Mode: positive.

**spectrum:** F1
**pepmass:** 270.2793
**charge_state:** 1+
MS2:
    57.071	6 C4H9+
    69.071	4 C5H9+
    71.086	5 C5H11+
    80.948	5
    81.070	5 C6H9+
    82.945	2
    83.086	3 C6H11+
    84.960	4
    85.065	2 C5H9O+
    93.070	2 C7H9+
    95.086	9 C7H11+
    97.102	3 C7H13+
    109.076	5
    109.102	6 C8H13+
    121.101	3
    123.117	4
    126.103	3
    135.117	3 C10H15+
    137.132	2 C10H17+
    149.133	2
    158.154	9 C9H20NO+
    170.093	5
    197.139	2
    200.201	11 C12H26NO+ (C5H10 lost)
    224.932	8
    240.232	2 C15H30NO+ (C2H6 lost)
    241.130	2
    270.279	100 C17H36NO+ (precursor)
END
Best ion formula, uncertain: C17H36NO+. This scan alone may not settle the call. It comes off at 231 s.

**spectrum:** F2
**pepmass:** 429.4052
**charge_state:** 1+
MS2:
    68.902	18
    69.071	14 C5H9+
    80.948	24
    81.071	18 C6H9+
    83.086	32 C6H11+
    85.065	23 C5H9O+
    89.060	18
    90.977	14
    91.058	37
    95.086	26 C7H11+
    97.102	37 C7H13+
    109.101	24 C8H13+
    111.117	22 C8H15+
    114.091	16 C6H12NO+
    116.071	14 C5H10NO2+
    121.102	17
    123.117	21
    135.117	19 C10H15+
    149.132	21 C11H17+
    163.148	13 C12H19+
    167.056	21
    232.928	21
    250.939	14
    303.305	33 C22H39+
    321.315	45
    338.341	100
    339.345	21
    359.028	28
END
Best ion formula, uncertain: C25H53N2O3+. This scan alone may not settle the call. It comes off at 232 s.

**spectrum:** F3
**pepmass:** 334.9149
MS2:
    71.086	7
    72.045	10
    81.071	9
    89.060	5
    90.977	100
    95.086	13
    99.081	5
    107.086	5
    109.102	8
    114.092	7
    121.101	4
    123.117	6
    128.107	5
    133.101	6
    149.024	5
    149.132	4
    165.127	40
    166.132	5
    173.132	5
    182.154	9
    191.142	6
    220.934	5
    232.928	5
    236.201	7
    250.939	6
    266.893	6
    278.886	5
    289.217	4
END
By mass alone: 133.101 C10H13+, 114.092 C6H12NO+, 109.102 C8H13+, 107.086 C8H11+, 99.081 C6H11O+, 95.086 C7H11+, 81.071 C6H9+, 72.045 C3H6NO+, 71.086 C5H11+. It comes off at 231 s.

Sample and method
Organism or sample type: Mus musculus
MS platform: Q Exactive Plus
Study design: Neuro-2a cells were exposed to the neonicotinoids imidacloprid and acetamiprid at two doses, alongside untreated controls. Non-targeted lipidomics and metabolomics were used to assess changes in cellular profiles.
Run details: strain: Neuro-2a; treatment: untreated control; dose: 0; material: cells
Title: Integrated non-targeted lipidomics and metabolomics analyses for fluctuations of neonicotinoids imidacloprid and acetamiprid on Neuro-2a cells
